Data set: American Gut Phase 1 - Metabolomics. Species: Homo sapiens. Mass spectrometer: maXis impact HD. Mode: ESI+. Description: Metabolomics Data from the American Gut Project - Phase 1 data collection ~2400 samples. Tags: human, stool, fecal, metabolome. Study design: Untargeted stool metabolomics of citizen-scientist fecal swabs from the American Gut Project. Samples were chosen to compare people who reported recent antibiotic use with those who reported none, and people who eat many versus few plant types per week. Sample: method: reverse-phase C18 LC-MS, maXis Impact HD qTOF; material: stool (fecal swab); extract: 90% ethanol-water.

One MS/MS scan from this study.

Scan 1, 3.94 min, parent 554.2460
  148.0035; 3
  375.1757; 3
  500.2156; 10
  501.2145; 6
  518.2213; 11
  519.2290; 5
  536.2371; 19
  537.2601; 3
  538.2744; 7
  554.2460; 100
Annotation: Tentative composition C30H34F2N3O5+.
Fragment ions: 500.2156 C30H28F2N3O2+ (3 H2O lost); 501.2145 C30H30FN2O4+ (H4FNO lost); 518.2213 C30H30F2N3O3+ (2 H2O lost); 519.2290 C30H32FN2O5+ (H2FN lost); 536.2371 C30H32F2N3O4+ (H2O lost); 554.2460 precursor
